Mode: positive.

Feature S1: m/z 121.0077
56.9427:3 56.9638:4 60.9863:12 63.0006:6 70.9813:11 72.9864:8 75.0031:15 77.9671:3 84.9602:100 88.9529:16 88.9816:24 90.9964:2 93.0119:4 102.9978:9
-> Likely inorganic or metal-containing ion. (p = 0.80). It comes off at 21.3 min.

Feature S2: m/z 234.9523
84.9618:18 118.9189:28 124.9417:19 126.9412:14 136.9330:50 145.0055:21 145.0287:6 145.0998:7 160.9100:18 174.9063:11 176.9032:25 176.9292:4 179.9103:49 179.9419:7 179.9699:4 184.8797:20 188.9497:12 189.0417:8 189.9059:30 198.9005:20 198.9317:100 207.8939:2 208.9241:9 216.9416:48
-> Mass differences fit H2O to 216.9416, 2 H2O to 198.9317. No confident formula. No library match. It comes off at 21.2 min.

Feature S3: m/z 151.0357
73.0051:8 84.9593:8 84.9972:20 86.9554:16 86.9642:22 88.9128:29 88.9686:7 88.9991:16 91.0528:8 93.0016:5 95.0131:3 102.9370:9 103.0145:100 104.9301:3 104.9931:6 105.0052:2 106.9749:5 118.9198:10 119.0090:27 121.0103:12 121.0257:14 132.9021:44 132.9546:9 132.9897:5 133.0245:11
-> Mass differences fit H2O to 133.0245, CH2O to 121.0257, CH4O to 119.0090. No confident formula. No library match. It comes off at 21.3 min.

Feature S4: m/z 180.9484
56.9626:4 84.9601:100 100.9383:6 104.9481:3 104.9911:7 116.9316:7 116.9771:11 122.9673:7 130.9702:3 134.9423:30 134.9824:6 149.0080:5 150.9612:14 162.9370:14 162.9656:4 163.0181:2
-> Likely inorganic or metal-containing ion. (p = 0.80). It comes off at 21.1 min.

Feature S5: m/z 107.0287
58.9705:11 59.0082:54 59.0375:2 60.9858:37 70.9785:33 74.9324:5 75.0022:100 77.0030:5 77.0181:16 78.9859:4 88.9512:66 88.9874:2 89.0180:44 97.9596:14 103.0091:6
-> Mass differences fit H2O to 89.0180, CH2O to 77.0181, CH4O to 75.0022, C2H6O to 60.9858. No confident formula. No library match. It comes off at 21.1 min.

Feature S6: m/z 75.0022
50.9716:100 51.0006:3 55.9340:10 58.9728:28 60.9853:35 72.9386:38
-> Likely inorganic or metal-containing ion. (p = 0.80). It comes off at 21.1 min.

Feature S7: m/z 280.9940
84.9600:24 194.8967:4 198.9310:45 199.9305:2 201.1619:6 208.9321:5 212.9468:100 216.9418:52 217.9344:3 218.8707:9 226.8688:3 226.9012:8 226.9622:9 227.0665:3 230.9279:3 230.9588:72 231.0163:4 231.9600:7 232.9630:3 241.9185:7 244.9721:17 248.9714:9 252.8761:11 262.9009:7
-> Likely inorganic or metal-containing ion. (p = 0.80). It comes off at 21.3 min.

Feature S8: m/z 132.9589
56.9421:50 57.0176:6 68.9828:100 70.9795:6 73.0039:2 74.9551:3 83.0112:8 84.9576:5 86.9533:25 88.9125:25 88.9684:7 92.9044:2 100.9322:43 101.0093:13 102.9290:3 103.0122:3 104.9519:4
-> Likely inorganic or metal-containing ion. (p = 0.80). It comes off at 21.1 min.

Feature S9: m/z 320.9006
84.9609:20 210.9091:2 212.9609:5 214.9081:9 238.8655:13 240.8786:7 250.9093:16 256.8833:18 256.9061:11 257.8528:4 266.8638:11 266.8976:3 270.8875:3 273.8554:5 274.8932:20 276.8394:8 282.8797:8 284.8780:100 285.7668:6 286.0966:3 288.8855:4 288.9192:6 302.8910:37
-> Mass differences fit H2O to 302.8910, 2 H2O to 284.8780, CH2O2 + H2O to 256.8833. No confident formula. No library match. It comes off at 21.2 min.

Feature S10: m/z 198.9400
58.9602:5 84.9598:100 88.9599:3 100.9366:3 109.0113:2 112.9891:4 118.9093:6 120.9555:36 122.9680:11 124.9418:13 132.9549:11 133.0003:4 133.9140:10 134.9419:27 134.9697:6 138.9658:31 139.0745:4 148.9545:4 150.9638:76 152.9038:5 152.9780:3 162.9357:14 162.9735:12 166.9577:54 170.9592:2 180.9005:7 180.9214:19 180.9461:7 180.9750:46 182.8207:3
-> Likely inorganic or metal-containing ion. (p = 0.80). It comes off at 21.3 min.

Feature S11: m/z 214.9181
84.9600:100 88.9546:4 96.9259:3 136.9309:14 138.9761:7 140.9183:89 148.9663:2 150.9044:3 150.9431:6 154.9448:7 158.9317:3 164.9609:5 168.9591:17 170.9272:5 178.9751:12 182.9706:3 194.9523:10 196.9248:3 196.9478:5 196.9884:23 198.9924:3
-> Likely inorganic or metal-containing ion. (p = 0.80). It comes off at 21.1 min.

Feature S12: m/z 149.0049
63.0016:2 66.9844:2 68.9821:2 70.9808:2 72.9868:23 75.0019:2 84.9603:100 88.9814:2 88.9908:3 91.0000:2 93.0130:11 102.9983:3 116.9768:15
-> Likely inorganic or metal-containing ion. (p = 0.80). It comes off at 21.1 min.

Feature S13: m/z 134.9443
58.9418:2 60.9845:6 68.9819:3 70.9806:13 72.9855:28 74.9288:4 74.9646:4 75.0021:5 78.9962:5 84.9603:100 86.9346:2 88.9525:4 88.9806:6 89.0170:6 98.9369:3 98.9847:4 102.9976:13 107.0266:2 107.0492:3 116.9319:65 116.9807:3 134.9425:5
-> Likely inorganic or metal-containing ion. (p = 0.80). It comes off at 21.2 min.

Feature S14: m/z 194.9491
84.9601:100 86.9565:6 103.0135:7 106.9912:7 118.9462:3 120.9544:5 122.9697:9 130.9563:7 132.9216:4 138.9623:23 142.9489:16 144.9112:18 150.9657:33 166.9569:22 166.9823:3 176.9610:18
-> Likely inorganic or metal-containing ion. (p = 0.80). It comes off at 21.3 min.

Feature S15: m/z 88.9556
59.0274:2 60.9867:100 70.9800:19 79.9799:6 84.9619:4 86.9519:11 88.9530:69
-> Likely inorganic or metal-containing ion. (p = 0.80). It comes off at 21.2 min.

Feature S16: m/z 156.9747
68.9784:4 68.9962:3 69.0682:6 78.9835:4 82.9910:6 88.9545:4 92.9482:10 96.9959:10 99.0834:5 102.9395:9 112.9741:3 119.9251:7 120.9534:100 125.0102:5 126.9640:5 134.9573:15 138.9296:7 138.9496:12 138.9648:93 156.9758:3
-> Likely inorganic or metal-containing ion. (p = 0.80). It comes off at 21.1 min.

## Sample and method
Source: Mus musculus
Mass spectrometer: 6545 Q-TOF LC/MS
Sample metadata: extract: chloroform-methanol-water (1:3:1); treatment: LPS ARDS plus IL4 engineered EVs; material: bronchoalveolar lavage fluid; health: ARDS model; latitude and longitude as deposited: 40.00 N, 83.02 W
Title: Metadata upload MSV000089900 -GNPS - Untargeted metabolomics of mice BALF (treatment of ARDS with engineered EVs) (POSITIVE mode)
Tags: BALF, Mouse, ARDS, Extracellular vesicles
